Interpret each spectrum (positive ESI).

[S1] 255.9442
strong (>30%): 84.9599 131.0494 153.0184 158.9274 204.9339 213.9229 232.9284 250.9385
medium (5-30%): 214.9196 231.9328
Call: Likely inorganic or metal-containing ion. tR 7 s.

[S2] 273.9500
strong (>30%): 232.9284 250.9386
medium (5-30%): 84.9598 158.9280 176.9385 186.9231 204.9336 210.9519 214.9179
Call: Likely inorganic or metal-containing ion. tR 8 s.

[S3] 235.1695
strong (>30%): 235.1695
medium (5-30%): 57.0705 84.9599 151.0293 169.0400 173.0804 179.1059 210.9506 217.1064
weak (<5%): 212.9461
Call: [M+H]+ of C15H22O2; best candidate, uncertain: 3,5-Ditert-butyl-4-hydroxybenzaldehyde, CC(C)(C)c1cc(C=O)cc(C(C)(C)C)c1O. tR 9 s.

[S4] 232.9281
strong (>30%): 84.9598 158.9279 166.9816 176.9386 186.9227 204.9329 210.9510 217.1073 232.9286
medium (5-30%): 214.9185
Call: Likely inorganic or metal-containing ion. tR 10 s.

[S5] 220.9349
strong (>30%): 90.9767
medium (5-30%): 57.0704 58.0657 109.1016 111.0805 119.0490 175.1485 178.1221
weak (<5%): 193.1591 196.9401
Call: Likely inorganic or metal-containing ion. This scan alone may not settle the call. tR 10 s.

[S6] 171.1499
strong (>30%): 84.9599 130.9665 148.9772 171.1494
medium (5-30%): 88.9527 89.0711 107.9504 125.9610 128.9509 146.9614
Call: Best ion formula, uncertain: C9H19N2O+. Much of the strong signal is not assigned to this ion. tR 12 s.

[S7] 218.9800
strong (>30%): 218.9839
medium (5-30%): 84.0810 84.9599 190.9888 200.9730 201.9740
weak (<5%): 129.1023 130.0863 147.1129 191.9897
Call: Likely inorganic or metal-containing ion. This scan alone may not settle the call. tR 14 s.

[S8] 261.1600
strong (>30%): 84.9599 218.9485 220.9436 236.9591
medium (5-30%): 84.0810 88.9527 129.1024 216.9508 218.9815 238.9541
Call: Small ions: 84.0810 C5H10N+. Often a marker: 84.0810 (lysine or pipecolate immonium); isomers are possible. No confident formula. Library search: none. tR 14 s.

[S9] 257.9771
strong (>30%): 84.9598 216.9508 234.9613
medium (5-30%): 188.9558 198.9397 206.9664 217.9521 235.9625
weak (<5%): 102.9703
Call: Likely inorganic or metal-containing ion. tR 14 s.

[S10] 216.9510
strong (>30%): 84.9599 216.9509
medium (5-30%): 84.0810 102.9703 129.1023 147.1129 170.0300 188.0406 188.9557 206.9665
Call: Neutral losses: CO to 188.9557. No confident formula. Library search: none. tR 15 s.

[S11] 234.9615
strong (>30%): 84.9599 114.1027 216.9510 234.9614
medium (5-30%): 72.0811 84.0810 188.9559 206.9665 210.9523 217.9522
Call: Reads as calcium adduct ion (CaC8H5NO3S+). tR 15 s.

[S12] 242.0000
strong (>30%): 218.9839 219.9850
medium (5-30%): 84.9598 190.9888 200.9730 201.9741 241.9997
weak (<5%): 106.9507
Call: Likely inorganic or metal-containing ion. tR 15 s.

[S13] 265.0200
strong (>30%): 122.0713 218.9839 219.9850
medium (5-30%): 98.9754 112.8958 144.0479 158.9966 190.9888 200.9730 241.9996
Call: Likely inorganic or metal-containing ion. This scan alone may not settle the call. tR 16 s.

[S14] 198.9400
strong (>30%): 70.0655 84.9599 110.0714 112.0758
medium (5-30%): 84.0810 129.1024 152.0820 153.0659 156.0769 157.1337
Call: No confident formula. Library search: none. tR 16 s.

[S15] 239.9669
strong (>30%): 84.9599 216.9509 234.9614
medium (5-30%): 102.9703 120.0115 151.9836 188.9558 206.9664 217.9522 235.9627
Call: Likely inorganic or metal-containing ion. tR 16 s.

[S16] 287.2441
strong (>30%): 100.0758 [C5H10NO+ (piece *CCCNC(C)=O)] 171.1494 [C9H19N2O+ (piece *CCCCNCCCNC(C)=O)]
medium (5-30%): 70.0655 [C4H8N+] 172.1530 269.2334 [C14H29N4O+ (loss of H2O)] 287.2439 [C14H31N4O2+ (precursor)]
weak (<5%): 101.0790
Call: Likely N1,N12-Diacetylspermine, CC(=O)NCCCNCCCCNCCCNC(C)=O (C14H30N4O2, [M+H]+). tR 16 s.
Structure candidates for C14H30N4O2 [M+H]+, most likely first: N1,N12-Diacetylspermine, CC(=O)NCCCNCCCCNCCCNC(C)=O, p=0.73; not listed, p=0.27

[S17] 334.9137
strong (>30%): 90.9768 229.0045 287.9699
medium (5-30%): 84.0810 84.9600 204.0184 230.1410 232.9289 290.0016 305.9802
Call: Likely inorganic or metal-containing ion. This scan alone may not settle the call. tR 17 s.

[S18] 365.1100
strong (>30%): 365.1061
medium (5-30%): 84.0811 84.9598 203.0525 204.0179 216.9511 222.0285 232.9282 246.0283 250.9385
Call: Reads as iron adduct ion (FeC14H29O5S+). tR 17 s.

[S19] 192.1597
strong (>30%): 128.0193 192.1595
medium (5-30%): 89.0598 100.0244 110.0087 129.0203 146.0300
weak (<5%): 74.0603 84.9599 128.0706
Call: Best ion formula, uncertain: C9H22NO3+. tR 17 s.

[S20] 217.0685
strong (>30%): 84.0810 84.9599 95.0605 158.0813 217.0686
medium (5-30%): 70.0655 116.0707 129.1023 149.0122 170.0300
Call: Small ions: 95.0605 C5H7N2+, 70.0655 C4H8N+. Often a marker: 70.0655 (proline immonium); isomers are possible. No confident formula. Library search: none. tR 18 s.

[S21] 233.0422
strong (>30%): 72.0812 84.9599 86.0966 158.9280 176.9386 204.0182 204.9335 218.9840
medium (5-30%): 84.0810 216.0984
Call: Small ions: 84.0810 C5H10N+, 72.0812 C4H10N+. Often a marker: 84.0810 (lysine or pipecolate immonium); isomers are possible. No confident formula. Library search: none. tR 18 s.

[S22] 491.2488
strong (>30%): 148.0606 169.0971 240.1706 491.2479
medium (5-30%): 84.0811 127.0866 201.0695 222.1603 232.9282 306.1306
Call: Small ions: 84.0811 C5H10N+. Often a marker: 84.0811 (lysine or pipecolate immonium); isomers are possible. No confident formula. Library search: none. tR 18 s.

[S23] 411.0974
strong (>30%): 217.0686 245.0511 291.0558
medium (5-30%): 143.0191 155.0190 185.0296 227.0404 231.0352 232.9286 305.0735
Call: Neutral losses: C6H12O6 to 231.0352. Candidate ion formulas, none certain: C16H19N4O7S+ (91% of fragment height). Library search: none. tR 18 s.

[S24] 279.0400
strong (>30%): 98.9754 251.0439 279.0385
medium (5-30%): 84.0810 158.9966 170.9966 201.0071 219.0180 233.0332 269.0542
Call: Reads as calcium adduct ion (CaC8H15O8+). tR 19 s.

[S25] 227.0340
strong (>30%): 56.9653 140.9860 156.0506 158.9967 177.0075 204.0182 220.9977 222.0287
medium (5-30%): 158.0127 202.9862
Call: No confident formula. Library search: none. tR 19 s.

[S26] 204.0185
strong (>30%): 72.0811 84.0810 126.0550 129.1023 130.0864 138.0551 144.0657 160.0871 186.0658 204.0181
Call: No confident formula. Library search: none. tR 19 s.

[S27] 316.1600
strong (>30%): 70.0655 [C4H8N+] 112.0870 [C5H10N3+]
medium (5-30%): 72.0810 [C4H10N+] 84.0810 [C5H10N+] 129.1023 [C6H13N2O+] 130.0864 [C6H12NO2+] 143.1182 [C7H15N2O+] 147.0767 [C5H11N2O3+] 147.1130 [C6H15N2O2+] 316.1620 [C12H22N5O5+ (precursor)]
Call: Ion C12H22N5O5+, likely [M+H]+ of C12H21N5O5; structure open. tR 20 s.

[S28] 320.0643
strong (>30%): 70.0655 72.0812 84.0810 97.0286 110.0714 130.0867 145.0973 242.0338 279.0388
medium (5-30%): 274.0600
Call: Neutral losses: CH2O2 to 274.0600. Small ions: 84.0810 C5H10N+, 72.0812 C4H10N+, 70.0655 C4H8N+. Often a marker: 84.0810 (lysine or pipecolate immonium), 70.0655 (proline immonium); isomers are possible. Candidate ion formulas, none certain: C10H15N3O7P+ (100% of fragment height); C11H15ClN3O6+ (100% of fragment height). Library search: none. tR 20 s.

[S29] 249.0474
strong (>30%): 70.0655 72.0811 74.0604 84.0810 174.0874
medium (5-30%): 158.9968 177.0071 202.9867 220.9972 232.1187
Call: Small ions: 74.0604 C3H8NO+, 70.0655 C4H8N+. Often a marker: 70.0655 (proline immonium); isomers are possible. No confident formula. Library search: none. tR 20 s.

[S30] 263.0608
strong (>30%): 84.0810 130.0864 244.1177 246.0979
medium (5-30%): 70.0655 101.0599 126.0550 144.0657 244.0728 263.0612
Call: Small ions: 70.0655 C4H8N+. Often a marker: 70.0655 (proline immonium); isomers are possible. No confident formula. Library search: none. tR 20 s.

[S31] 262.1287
strong (>30%): 84.0810 [C5H10N+] 244.0724 244.1180 [C11H18NO5+ (loss of H2O)]
medium (5-30%): 70.0655 [C4H8N+] 86.0965 [C5H12N+] 101.0598 [C5H9O2+] 129.1023 130.0863 [C6H12NO2+] 144.0656 [C6H10NO3+] 204.0768
Call: Best ion formula, uncertain: C11H20NO6+. tR 21 s.
Structure candidates for C11H19NO6 [M+H]+, most likely first: Mycosporine serinol, COC1=C(NC(CO)CO)CC(O)(CO)CC1=O, p=0.14; not listed, p=0.86

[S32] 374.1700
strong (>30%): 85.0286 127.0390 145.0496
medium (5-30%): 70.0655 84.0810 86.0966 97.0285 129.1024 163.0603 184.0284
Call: Small ions: 86.0966 C5H12N+, 85.0286 C4H5O2+, 84.0810 C5H10N+, 70.0655 C4H8N+. Often a marker: 84.0810 (lysine or pipecolate immonium), 70.0655 (proline immonium); isomers are possible. Candidate ion formulas, none certain: C19H24N3O5+ (89% of fragment height). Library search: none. tR 21 s.

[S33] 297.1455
strong (>30%): 70.0655 [C4H8N+] 84.0810 [C5H10N+] 110.0713 130.0864 [C6H12NO2+] 297.1489
medium (5-30%): 84.0445 [C4H6NO+] 136.0621 [C7H8N2O+•] 136.0757 [C8H10NO+] 167.0814 [C8H11N2O2+] 168.0656 [C8H10NO3+]
Call: Ion C14H21N2O5+, likely [M+H]+ of C14H20N2O5; structure open. This scan alone may not settle the call. tR 22 s.

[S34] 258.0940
strong (>30%): 70.0655 [C4H8N+] 258.0946 [C9H17NNaO6+ (precursor)]
medium (5-30%): 72.0811 [C4H10N+] 84.0810 [C5H10N+] 89.1074 116.0707 [C5H10NO2+] 170.0813 [C8H12NO3+ (loss of CH5NaO3)] 187.1079 201.1234 215.1395
Call: [M+Na]+ of C9H17NO6; a weak lead is Methyl 2-acetamido-2-deoxy-glucopyranoside, COC1OC(CO)C(O)C(O)C1NC(C)=O or something close to it. Another ion of the same compound would help confirm this. tR 22 s.

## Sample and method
Organism: Rattus norvegicus
Acquired on: Q Exactive
Material: feces
Project: ONR RatStudy
